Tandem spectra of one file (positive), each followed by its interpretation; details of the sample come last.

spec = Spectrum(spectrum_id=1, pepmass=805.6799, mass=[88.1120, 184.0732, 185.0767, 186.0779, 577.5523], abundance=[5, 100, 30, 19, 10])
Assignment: Tentative composition C45H94N2O7P+. (p = 0.74) The spectrum may be mixed. RT = 16.4 min Energy setting: 30.
Peaks: 184.0732 C5H15NO4P+; 88.1120 C5H14N+

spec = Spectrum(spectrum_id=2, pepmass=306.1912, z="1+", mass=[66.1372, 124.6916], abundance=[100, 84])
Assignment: Tentative composition C14H28NO6+. This scan alone may not settle the call. Some main peaks are unassigned, so the spectrum may be mixed. RT = 16.4 min Energy setting: 30.

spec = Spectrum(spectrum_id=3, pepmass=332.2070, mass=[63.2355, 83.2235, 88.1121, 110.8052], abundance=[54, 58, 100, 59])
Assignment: Tentative composition C16H30NO6+. Another ion of the same compound would help confirm this. Some main peaks are unassigned, so the spectrum may be mixed. RT = 16.4 min Energy setting: 30.

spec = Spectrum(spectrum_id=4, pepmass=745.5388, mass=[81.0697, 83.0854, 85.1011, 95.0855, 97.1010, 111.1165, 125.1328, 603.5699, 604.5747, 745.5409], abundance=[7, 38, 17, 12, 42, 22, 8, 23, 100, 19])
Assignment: Fragments with one fitting formula: 111.1165 C8H15+, 97.1010 C7H13+, 95.0855 C7H11+, 85.1011 C6H13+, 83.0854 C6H11+, 81.0697 C6H9+. The spectrum may be mixed. RT = 16.5 min Energy setting: 30.

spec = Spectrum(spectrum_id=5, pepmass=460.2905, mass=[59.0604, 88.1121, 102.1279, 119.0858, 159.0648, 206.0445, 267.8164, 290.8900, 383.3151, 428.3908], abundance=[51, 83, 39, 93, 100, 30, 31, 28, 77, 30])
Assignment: Tentative composition C23H42NO8+. This spectrum alone may not be enough to confirm it. (p = 0.74) The spectrum may be mixed. RT = 16.5 min Energy setting: 30.
Peaks: 206.0445 C10H8NO4+; 159.0648 C7H11O4+; 119.0858 C9H11+

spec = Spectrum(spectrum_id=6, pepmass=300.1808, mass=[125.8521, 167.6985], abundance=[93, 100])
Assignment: Tentative composition C15H26NO5+. This scan alone may not settle the call. Some main peaks are unassigned, so the spectrum may be mixed. The spectrum may be mixed. RT = 16.5 min Energy setting: 30.

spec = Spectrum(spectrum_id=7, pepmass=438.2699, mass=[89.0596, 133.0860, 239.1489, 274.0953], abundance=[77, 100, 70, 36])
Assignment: Tentative composition C20H40NO9+. This spectrum alone may not be enough to confirm it. (p = 0.79) The spectrum may be mixed. RT = 16.5 min Energy setting: 30.
Peaks: 239.1489 C10H23O6+; 133.0860 C6H13O3+; 89.0596 C4H9O2+

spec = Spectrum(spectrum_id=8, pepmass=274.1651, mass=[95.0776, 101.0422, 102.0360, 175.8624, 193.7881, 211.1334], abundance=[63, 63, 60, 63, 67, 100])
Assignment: Ion formula C13H24NO5+; adduct and structure open. This scan alone may not settle the call. The spectrum may be mixed. RT = 16.5 min Energy setting: 30.

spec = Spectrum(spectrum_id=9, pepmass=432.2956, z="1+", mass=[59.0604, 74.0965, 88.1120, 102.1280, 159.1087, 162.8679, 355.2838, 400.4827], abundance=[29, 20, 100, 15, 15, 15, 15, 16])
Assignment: Tentative composition C22H42NO7+. This scan alone may not settle the call. (p = 0.71) The spectrum may be mixed. RT = 16.5 min Energy setting: 30.
Peaks: 355.2838 C21H39O4+; 102.1280 C6H16N+; 88.1120 C5H14N+; 74.0965 C4H12N+

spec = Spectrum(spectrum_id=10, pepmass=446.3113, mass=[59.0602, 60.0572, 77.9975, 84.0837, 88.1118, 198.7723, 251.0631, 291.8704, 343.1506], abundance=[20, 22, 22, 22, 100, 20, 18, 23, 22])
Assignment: Formula candidates: C23H44NO7+ (score 0.67, explains 42%). Under C23H44NO7+: main product ions: 88.1118 C5H14N+, 77.9975 C4NO+. The spectrum may be mixed. RT = 16.5 min Energy setting: 30.

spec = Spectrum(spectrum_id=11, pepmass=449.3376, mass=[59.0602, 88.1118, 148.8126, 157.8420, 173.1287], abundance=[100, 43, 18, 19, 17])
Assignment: Formula candidates: C26H45N2O4+ (score 0.67, explains 57%). Top candidate: [M+H]+ of C26H44N2O4. Under C26H45N2O4+: main product ions: 173.1287 C8H17N2O2+, 88.1118 C5H14N+, 59.0602 C2H7N2+. The spectrum may be mixed. RT = 16.5 min Energy setting: 30.

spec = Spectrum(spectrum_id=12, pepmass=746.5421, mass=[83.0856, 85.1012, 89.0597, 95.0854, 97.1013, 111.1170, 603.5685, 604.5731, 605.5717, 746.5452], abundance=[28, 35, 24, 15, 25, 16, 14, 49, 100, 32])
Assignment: Fragments with one fitting formula: 111.1170 C8H15+, 97.1013 C7H13+, 95.0854 C7H11+, 89.0597 C4H9O2+, 85.1012 C6H13+, 83.0856 C6H11+. Often a marker: 89.0597 (polyethylene glycol unit); isomers are possible. The spectrum may be mixed. RT = 16.5 min Energy setting: 30.

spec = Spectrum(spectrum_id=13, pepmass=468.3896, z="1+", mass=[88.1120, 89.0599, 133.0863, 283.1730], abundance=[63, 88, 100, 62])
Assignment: Tentative composition C24H54NO7+. (p = 0.72) The spectrum may be mixed. RT = 16.5 min Energy setting: 30.

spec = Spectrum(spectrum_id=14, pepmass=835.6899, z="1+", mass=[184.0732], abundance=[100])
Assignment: Ion formula C46H96N2O8P+; adduct and structure open. (p = 0.99). RT = 16.5 min Energy setting: 30.
Peaks: 184.0732 C5H15NO4P+

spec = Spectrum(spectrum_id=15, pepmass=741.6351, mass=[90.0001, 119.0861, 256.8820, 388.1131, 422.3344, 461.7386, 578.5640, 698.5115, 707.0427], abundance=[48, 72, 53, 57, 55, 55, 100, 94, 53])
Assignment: Ion formula C43H85N2O7+; adduct and structure open. Another ion of the same compound would help confirm this. RT = 16.5 min Energy setting: 30.

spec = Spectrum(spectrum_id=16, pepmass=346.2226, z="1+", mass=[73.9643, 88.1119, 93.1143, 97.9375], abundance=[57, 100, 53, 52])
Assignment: Tentative composition C17H32NO6+. This scan alone may not settle the call. Some main peaks are unassigned, so the spectrum may be mixed. RT = 16.5 min Energy setting: 30.

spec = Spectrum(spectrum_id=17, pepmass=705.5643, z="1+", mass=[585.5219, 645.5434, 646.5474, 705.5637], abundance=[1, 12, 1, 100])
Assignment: Ion C41H78NaO7+, likely [M+Na]+ of C41H78O7; structure open. Another ion of the same compound would help confirm this. (p = 0.86). RT = 16.5 min Energy setting: 30.

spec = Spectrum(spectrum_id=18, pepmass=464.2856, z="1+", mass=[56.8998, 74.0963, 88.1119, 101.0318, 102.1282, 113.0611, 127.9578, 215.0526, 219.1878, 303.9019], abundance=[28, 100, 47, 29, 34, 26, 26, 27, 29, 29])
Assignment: Tentative composition C22H42NO9+. Another ion of the same compound would help confirm this. Some main peaks are unassigned, so the spectrum may be mixed. The spectrum may be mixed. RT = 16.5 min Energy setting: 30.

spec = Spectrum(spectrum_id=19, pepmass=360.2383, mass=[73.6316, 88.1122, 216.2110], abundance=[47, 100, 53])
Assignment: Tentative composition C18H34NO6+. This scan alone may not settle the call. Some main peaks are unassigned, so the spectrum may be mixed. The spectrum may be mixed. RT = 16.5 min Energy setting: 30.

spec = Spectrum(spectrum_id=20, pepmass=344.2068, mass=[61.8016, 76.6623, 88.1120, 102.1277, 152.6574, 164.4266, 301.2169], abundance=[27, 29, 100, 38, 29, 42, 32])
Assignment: Tentative composition C17H30NO6+. Another ion of the same compound would help confirm this. Some main peaks are unassigned, so the spectrum may be mixed. The spectrum may be mixed. RT = 16.5 min Energy setting: 30.

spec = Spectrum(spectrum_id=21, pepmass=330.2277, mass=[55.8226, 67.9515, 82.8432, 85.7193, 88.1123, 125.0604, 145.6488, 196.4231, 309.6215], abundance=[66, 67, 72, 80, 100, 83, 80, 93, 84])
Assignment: Tentative composition C17H32NO5+. This scan alone may not settle the call. Some main peaks are unassigned, so the spectrum may be mixed. The spectrum may be mixed. RT = 16.5 min Energy setting: 30.

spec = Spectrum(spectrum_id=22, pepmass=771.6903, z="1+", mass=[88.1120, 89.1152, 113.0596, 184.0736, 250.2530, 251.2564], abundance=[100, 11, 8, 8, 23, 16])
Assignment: Fragments with one fitting formula: 113.0596 C6H9O2+, 88.1120 C5H14N+. RT = 16.5 min Energy setting: 30.

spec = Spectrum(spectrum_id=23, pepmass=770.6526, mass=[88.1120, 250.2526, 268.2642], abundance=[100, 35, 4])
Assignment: Likely the lipid HexCer 39:1;O2 (C45H87NO8, [M+H]+). (p = 0.89) The spectrum may be mixed. RT = 16.5 min Energy setting: 30.
Peaks: 250.2526 C17H32N+; 88.1120 C5H14N+

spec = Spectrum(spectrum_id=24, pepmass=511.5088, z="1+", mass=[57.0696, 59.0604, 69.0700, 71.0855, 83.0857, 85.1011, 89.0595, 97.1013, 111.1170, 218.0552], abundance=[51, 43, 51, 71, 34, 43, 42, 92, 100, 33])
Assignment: Ion C33H67O3+, likely [M+H]+ of C33H66O3; structure open. (p = 0.75). RT = 16.5 min Energy setting: 30.
Peaks: 111.1170 C8H15+; 97.1013 C7H13+; 85.1011 C6H13+; 83.0857 C6H11+; 71.0855 C5H11+; 69.0700 C5H9+; 57.0696 C4H9+

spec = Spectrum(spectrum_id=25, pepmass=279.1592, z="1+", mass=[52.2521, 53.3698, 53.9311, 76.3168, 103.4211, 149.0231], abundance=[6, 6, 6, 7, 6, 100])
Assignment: Ion formula C16H23O4+; adduct and structure open. This scan alone may not settle the call. (p = 0.98). RT = 16.5 min Energy setting: 30.
Structure candidates for C16H22O4 [M+H]+, most likely first: Dibutyl phthalate, CCCCOC(=O)c1ccccc1C(=O)OCCCC 0.23; Diisobutyl phthalate, CC(C)COC(=O)c1ccccc1C(=O)OCC(C)C 0.04; Octyl hydrogen phthalate, CCCCCCCCOC(=O)c1ccccc1C(=O)O 0.03; none of these 0.70
Peaks: 149.0231 C8H5O3+

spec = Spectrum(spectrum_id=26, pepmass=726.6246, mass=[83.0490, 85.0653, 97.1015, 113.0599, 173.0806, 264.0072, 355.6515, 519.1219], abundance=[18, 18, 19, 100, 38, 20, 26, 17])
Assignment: Formula candidates: C43H84NO7+ (score 0.73, explains 48%). Top candidate: [M+H]+ of C43H83NO7. Under C43H84NO7+: peaks explained: 173.0806 C8H13O4+, 113.0599 C6H9O2+, 97.1015 C7H13+, 85.0653 C5H9O+, 83.0490 C5H7O+. RT = 16.5 min Energy setting: 30.

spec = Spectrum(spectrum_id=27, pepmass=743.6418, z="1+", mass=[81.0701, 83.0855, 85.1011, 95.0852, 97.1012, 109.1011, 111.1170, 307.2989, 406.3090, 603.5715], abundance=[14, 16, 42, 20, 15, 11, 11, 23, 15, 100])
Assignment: Formula candidates: C43H88N2O5P+ (score 0.25, explains 91%). Fragments with one fitting formula: 111.1170 C8H15+, 109.1011 C8H13+, 97.1012 C7H13+, 95.0852 C7H11+, 85.1011 C6H13+, 83.0855 C6H11+, 81.0701 C6H9+. RT = 16.5 min Energy setting: 30.

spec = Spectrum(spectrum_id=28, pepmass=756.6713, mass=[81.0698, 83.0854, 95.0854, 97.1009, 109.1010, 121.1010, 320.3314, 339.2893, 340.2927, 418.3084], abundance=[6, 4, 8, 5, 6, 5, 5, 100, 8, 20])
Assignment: Formula candidates: C45H90NO7+ (score 0.85, explains 79%). Under C45H90NO7+: fragments: 339.2893 C21H39O3+, 320.3314 C22H42N+, 121.1010 C9H13+, 109.1010 C8H13+, 97.1009 C7H13+, 95.0854 C7H11+, 83.0854 C6H11+, 81.0698 C6H9+. The spectrum may be mixed. RT = 16.5 min Energy setting: 30.

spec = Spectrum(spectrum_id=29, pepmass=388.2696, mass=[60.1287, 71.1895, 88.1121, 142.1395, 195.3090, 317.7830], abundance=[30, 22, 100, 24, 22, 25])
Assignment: Tentative composition C20H38NO6+. Another ion of the same compound would help confirm this. Some main peaks are unassigned, so the spectrum may be mixed. The spectrum may be mixed. RT = 16.5 min Energy setting: 30.

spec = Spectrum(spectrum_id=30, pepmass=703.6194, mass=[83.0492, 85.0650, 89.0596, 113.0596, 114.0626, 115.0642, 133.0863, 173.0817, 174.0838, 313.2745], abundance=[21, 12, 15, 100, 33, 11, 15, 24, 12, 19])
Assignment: Fragments with one fitting formula: 173.0817 C9H9N4+, 113.0596 C6H9O2+, 89.0596 C4H9O2+, 85.0650 C5H9O+, 83.0492 C5H7O+. Often a marker: 89.0596 (polyethylene glycol unit); isomers are possible. RT = 16.5 min Energy setting: 30.

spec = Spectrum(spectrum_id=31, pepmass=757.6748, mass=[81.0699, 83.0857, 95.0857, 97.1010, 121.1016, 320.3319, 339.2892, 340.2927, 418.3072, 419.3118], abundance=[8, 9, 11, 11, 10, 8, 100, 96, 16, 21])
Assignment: Likely siloxane background ion. This scan alone may not settle the call. (p = 0.93) The spectrum may be mixed. RT = 16.5 min Energy setting: 30.

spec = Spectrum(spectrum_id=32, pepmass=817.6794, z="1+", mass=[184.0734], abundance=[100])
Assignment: Tentative composition C46H94N2O7P+. Another ion of the same compound would help confirm this. (p = 0.88). RT = 16.5 min Energy setting: 30.
Peaks: 184.0734 C5H15NO4P+

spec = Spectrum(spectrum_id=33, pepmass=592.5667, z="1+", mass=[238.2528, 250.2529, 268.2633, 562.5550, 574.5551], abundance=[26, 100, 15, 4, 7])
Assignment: A weak lead: Cer 38:2;O2, C38H73NO3, [M+H]+. (p = 0.57). RT = 16.5 min Energy setting: 30.
Peaks: 574.5551 C38H72NO2+; 562.5550 C37H72NO2+; 268.2633 C17H34NO+; 250.2529 C17H32N+; 238.2528 C16H32N+

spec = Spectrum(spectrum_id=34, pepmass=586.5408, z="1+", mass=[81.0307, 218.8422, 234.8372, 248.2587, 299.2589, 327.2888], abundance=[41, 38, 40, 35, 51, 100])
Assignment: Tentative composition C35H72NO5+. RT = 16.5 min Energy setting: 30.

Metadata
Organism: Caenorhabditis elegans
Acquired on: Thermo Orbitrap ID-X Tribrid
Time: day 1 adult
Genotype: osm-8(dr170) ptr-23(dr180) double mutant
Method: positive mode lipidomics, C18
Material: whole worms (day 1 adults)
Medium: NGM plates with OP50, 51 mM NaCl
Run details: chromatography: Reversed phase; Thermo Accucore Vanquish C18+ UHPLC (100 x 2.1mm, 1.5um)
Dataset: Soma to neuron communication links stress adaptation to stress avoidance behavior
